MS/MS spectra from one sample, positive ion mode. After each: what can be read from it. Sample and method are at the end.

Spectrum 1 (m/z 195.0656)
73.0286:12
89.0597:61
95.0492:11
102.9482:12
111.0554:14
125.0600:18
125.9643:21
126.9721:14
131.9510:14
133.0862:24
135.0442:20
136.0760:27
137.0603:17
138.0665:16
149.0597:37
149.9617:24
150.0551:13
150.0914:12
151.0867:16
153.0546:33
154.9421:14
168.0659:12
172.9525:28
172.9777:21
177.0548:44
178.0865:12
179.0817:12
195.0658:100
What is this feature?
C10H11O4+; most likely C10H10O4 as [M+H]+. No structure assigned. Eluted at 61 s.

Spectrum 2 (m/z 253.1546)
84.0808:22 [C5H10N+]
86.0964:2 [C5H12N+]
87.0440:4 [C4H7O2+]
95.0604:49 [C5H7N2+]
96.0808:3 [C6H10N+]
108.0807:5 [C7H10N+]
112.0870:47
120.0810:5 [C8H10N+]
123.0442:2 [C7H7O2+]
124.0758:40 [C7H10NO+]
125.0793:5
130.0865:6 [C6H12NO2+]
134.0967:5 [C9H12N+]
148.1122:11 [C10H14N+]
160.1121:26 [C11H14N+]
161.1156:3
162.0913:5 [C10H12NO+]
169.9298:2
177.1390:3 [C11H17N2+]
184.9298:2
191.0708:2
208.1334:44 [C12H18NO2+]
209.1367:8
221.1283:6 [C12H17N2O2+]
236.0917:4
236.1756:17
244.2994:2
253.1545:100 [C13H21N2O3+ precursor]
What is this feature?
Tentative composition C13H21N2O3+. A better scan would help confirm this. Eluted at 77 s.

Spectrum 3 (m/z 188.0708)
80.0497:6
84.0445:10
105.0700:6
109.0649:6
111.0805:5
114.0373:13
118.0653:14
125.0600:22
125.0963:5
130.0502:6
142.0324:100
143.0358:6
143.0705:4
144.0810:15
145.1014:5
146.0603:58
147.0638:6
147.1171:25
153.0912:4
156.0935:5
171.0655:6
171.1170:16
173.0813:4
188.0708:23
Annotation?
Composition C11H10NO2+; not identified further. A better scan would help confirm this. Much of the strong signal is not assigned to this ion. Eluted at 70 s.

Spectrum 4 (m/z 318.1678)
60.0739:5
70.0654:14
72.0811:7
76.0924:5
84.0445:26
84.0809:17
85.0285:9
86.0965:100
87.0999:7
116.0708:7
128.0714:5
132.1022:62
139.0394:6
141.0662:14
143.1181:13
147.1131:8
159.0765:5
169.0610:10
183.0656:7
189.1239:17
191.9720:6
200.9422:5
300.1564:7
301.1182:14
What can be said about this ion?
Fragments with one fitting formula: 169.0610 C7H9N2O3+, 159.0765 C6H11N2O3+, 147.1131 C6H15N2O2+, 143.1181 C7H15N2O+, 141.0662 C6H9N2O2+, 139.0394 C7H7O3+, 132.1022 C6H14NO2+, 116.0708 C5H10NO2+, 86.0965 C5H12N+, 85.0285 C4H5O2+, 84.0809 C5H10N+, 84.0445 C4H6NO+, 72.0811 C4H10N+, 70.0654 C4H8N+. Commonly read as 86.0965 (leucine or isoleucine immonium), 84.0809 (lysine or pipecolate immonium), 84.0445 (glutamate or glutamine fragment), though other structures fit. Eluted at 66 s.

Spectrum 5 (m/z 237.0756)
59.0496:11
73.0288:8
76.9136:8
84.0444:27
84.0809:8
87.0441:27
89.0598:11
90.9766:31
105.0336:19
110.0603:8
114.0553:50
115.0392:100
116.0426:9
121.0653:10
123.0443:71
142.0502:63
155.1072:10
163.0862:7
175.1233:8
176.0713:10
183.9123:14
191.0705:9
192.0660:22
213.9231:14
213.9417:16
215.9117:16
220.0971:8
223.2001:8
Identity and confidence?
Tentative composition C12H13O5+. Eluted at 72 s.

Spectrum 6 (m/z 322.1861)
57.0340:16 [C3H5O+]
72.0811:4 [C4H10N+]
84.0810:6 [C5H10N+]
86.0967:5 [C5H12N+]
95.0493:6 [C6H7O+]
103.0390:100 [C4H7O3+]
111.0441:23 [C6H7O2+]
120.0810:20 [C8H10N+]
130.0868:7 [C6H12NO2+]
177.1026:8
185.0811:42
186.0847:4
207.1130:5
What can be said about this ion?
Tentative composition C14H28NO7+. Another ion of the same compound would help confirm this. Eluted at 64 s.

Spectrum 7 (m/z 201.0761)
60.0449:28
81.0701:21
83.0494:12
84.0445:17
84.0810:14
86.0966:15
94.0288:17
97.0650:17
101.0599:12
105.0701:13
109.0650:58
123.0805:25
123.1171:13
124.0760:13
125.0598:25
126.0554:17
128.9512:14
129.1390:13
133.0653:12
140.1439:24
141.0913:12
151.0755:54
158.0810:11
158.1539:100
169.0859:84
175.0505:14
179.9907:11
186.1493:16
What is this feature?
Fragments with one fitting formula: 151.0755 C9H11O2+, 141.0913 C8H13O2+, 126.0554 C6H8NO2+, 125.0598 C7H9O2+, 124.0760 C7H10NO+, 123.0805 C8H11O+, 109.0650 C7H9O+, 101.0599 C5H9O2+, 97.0650 C6H9O+, 94.0288 C5H4NO+, 84.0445 C4H6NO+, 83.0494 C5H7O+, 81.0701 C6H9+, 60.0449 C2H6NO+. Commonly read as 84.0445 (glutamate or glutamine fragment), though other structures fit. Eluted at 76 s.

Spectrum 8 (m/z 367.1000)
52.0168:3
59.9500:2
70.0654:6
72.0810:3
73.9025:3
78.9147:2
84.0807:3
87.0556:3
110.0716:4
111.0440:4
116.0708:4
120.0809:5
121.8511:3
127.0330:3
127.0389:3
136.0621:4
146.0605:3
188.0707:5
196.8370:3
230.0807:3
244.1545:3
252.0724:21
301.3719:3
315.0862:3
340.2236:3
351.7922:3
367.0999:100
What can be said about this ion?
Fragments with one fitting formula: 136.0621 C5H6N5+, 127.0389 C6H7O3+, 120.0809 C8H10N+, 116.0708 C5H10NO2+, 111.0440 C6H7O2+, 110.0716 C5H8N3+, 87.0556 C3H7N2O+, 84.0807 C5H10N+, 72.0810 C4H10N+, 70.0654 C4H8N+. Commonly read as 136.0621 (protonated adenine), 120.0809 (phenylalanine immonium), 110.0716 (histidine immonium), though other structures fit. Eluted at 51 s.

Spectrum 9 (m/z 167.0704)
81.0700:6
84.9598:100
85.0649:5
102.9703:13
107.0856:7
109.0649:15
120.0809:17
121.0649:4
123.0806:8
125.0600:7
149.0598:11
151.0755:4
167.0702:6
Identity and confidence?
Precursor loses H2O to 149.0598. Fragments with one fitting formula: 125.0600 C7H9O2+, 123.0806 C8H11O+, 109.0649 C7H9O+, 107.0856 C8H11+, 81.0700 C6H9+. Eluted at 67 s.

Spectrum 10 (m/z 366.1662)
70.0655:6 [C4H8N+]
84.0444:15 [C4H6NO+]
84.0810:5 [C5H10N+]
86.0966:9 [C5H12N+]
110.0445:4 [C2H8NO4+]
114.0552:28 [C5H8NO2+]
120.0808:5 [C8H10N+]
134.0968:6 [C9H12N+]
136.0762:5 [C8H10NO+]
142.0501:100 [C6H8NO3+]
143.0538:4
166.0863:5 [C9H12NO2+]
170.0447:11 [C7H8NO4+]
188.0713:4 [C11H10NO2+]
276.1230:5 [C15H18NO4+]
303.1340:9 [C16H19N2O4+]
309.0229:5
320.1609:10 [C16H22N3O4+]
366.1664:16 [C17H24N3O6+ precursor]
Identity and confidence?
C17H24N3O6+; most likely C17H23N3O6 as [M+H]+. No structure assigned. A better scan would help confirm this. Eluted at 74 s.
Candidates for C17H23N3O6 [M+H]+, with the chance of each: Glu-Phe-Ala, CC(NC(=O)C(Cc1ccccc1)NC(=O)C(N)CCC(=O)O)C(=O)O, p=0.43 | something else, p=0.57

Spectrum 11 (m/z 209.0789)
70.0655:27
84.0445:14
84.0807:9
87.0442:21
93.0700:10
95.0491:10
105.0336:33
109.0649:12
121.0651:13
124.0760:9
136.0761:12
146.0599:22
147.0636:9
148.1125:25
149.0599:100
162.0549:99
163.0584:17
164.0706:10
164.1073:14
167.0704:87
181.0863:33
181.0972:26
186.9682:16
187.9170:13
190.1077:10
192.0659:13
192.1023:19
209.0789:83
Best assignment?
Fragments with one fitting formula: 167.0704 C9H11O3+, 136.0761 C8H10NO+, 109.0649 C7H9O+, 95.0491 C6H7O+, 93.0700 C7H9+, 87.0442 C4H7O2+, 84.0445 C4H6NO+, 70.0655 C4H8N+. Commonly read as 70.0655 (proline immonium), though other structures fit. Eluted at 51 s.

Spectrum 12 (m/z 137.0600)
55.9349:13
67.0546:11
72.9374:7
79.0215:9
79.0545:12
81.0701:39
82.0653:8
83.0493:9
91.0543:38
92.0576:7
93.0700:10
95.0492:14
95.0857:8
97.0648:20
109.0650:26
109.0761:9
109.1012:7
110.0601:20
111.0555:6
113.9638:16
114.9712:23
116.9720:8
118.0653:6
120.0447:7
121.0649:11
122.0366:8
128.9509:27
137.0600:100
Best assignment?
Composition C8H9O2+; not identified further. Eluted at 71 s.

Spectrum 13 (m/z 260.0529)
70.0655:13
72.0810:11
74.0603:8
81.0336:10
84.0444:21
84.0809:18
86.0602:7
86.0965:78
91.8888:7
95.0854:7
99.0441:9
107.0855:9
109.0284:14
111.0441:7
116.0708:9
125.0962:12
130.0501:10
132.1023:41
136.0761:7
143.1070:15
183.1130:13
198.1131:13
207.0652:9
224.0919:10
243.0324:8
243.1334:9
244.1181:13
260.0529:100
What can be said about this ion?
Composition C11H11NNaO5+; not identified further. Another ion of the same compound would help confirm this. Eluted at 62 s.

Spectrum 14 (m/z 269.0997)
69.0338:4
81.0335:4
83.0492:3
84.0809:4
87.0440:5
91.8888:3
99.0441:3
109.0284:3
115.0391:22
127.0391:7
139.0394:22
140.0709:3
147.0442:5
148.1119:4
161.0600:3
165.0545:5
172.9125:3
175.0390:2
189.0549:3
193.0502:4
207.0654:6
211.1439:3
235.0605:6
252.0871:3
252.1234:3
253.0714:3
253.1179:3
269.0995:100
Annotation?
Fragments with one fitting formula: 148.1119 C10H14N+, 140.0709 C7H10NO2+, 127.0391 C6H7O3+, 115.0391 C5H7O3+, 99.0441 C5H7O2+, 87.0440 C4H7O2+, 84.0809 C5H10N+, 83.0492 C5H7O+, 81.0335 C5H5O+, 69.0338 C4H5O+. Commonly read as 84.0809 (lysine or pipecolate immonium), though other structures fit. Eluted at 51 s.

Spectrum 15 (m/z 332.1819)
72.0810:33 [C4H10N+]
86.0965:30 [C5H12N+]
118.0863:5 [C5H12NO2+]
127.0868:8 [C6H11N2O+]
132.1021:5 [C6H14NO2+]
142.0865:8 [C7H12NO2+]
149.0600:17 [C9H9O2+]
155.0818:4 [C7H11N2O2+]
159.0918:6 [C10H11N2+]
169.0970:8 [C8H13N2O2+]
173.0922:6 [C7H13N2O3+]
187.1081:100 [C8H15N2O3+]
188.1116:10
199.1810:10 [C11H23N2O+]
215.1027:16 [C9H15N2O4+]
221.0922:8 [C11H13N2O3+]
What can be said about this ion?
[M+H]+ of C14H25N3O6; a weak lead is Asp-Val-Val, CC(C)C(NC(=O)C(NC(=O)C(N)CC(=O)O)C(C)C)C(=O)O or something close to it. Likely class: Polypeptides. Eluted at 60 s.
Candidates for C14H25N3O6 [M+H]+, with the chance of each: Asp-Val-Val, CC(C)C(NC(=O)C(NC(=O)C(N)CC(=O)O)C(C)C)C(=O)O, p=0.61 | something else, p=0.39
